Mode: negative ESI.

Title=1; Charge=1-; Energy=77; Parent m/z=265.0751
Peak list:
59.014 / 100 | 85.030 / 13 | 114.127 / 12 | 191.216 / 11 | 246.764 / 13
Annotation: Likely formula C10H18O6S ([M-H]-, ion C10H17O6S-). (p = 0.74). RT 8.1 min.

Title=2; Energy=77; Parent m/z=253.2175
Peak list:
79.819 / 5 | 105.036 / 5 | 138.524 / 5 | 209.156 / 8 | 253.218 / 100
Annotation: Ion formula C16H29O2-; adduct and structure open. A better scan would help confirm this. RT 8.2 min.

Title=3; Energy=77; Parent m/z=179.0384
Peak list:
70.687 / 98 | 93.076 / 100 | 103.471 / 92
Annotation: Tentative composition C6H11O4S-. This ion alone may not settle the call. Some main peaks are unassigned, so the spectrum may be mixed. RT 8.2 min.

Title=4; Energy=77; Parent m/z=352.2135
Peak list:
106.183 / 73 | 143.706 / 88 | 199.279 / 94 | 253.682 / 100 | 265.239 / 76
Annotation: Ion formula C19H30NO5-; adduct and structure open. A better scan would help confirm this. Some main peaks are unassigned, so the spectrum may be mixed. RT 8.2 min.

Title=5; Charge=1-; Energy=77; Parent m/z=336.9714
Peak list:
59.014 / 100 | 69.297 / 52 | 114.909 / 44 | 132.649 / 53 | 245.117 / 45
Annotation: Likely salt cluster ion: C8H12O8NaK2-. A better scan would help confirm this. (p = 0.77). RT 8.2 min.

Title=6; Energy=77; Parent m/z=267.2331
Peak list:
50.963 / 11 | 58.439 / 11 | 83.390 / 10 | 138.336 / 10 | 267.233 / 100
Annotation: Ion formula C17H31O2-; adduct and structure open. A better scan would help confirm this. RT 8.2 min.

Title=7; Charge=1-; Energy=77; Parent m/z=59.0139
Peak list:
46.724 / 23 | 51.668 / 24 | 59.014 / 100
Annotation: Ion formula C2H3O2-; adduct and structure open. A better scan would help confirm this. RT 8.2 min.

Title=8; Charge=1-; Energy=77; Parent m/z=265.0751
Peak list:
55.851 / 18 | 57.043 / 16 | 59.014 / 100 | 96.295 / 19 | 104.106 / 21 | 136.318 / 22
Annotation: Tentative composition C10H17O6S-. A better scan would help confirm this. (p = 0.85). RT 8.2 min.

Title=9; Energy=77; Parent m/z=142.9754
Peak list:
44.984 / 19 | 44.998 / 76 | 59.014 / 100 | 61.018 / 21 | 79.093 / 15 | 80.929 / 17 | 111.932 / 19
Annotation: Likely salt cluster ion: C3H4O4K-. (p = 0.97). RT 8.2 min.

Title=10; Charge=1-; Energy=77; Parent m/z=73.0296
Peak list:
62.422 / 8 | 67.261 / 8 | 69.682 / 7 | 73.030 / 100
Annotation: Tentative composition C3H5O2-. A better scan would help confirm this. RT 8.2 min.

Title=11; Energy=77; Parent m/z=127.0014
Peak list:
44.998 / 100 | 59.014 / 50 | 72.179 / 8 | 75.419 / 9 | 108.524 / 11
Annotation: Likely salt cluster ion: C3H4O4Na-. (p = 0.97). RT 8.2 min.

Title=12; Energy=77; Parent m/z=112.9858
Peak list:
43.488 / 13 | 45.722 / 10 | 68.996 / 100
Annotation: Losses from the precursor: CO2 to 68.996. [M-H]- of C2HF3O2, probably Trifluoroacetic acid, O=C(O)C(F)(F)F. Class: Carboxylic acids and derivatives. A better scan would help confirm this. (p = 0.78). RT 8.2 min.
Chance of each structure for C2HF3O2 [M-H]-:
Trifluoroacetic acid, O=C(O)C(F)(F)F, p=0.78
none of these, p=0.22

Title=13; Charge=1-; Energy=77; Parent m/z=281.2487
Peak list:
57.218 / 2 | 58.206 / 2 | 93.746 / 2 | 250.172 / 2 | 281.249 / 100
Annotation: Tentative composition C18H33O2-. A better scan would help confirm this. RT 8.2 min.

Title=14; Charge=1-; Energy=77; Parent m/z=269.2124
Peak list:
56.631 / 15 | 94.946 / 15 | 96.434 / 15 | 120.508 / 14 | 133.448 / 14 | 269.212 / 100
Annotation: Tentative composition C16H29O3-. A better scan would help confirm this. RT 8.2 min.

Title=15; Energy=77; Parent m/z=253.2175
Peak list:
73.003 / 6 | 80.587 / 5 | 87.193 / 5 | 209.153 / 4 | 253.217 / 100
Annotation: Ion formula C16H29O2-; adduct and structure open. A better scan would help confirm this. RT 8.2 min.

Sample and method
Source: Escherichia coli
MS platform: Thermo Orbitrap Exploris 240
Dose: 4x MIC
Material: bacterial cell pellet
Time: 2 h
Strain: clinical isolate
Title: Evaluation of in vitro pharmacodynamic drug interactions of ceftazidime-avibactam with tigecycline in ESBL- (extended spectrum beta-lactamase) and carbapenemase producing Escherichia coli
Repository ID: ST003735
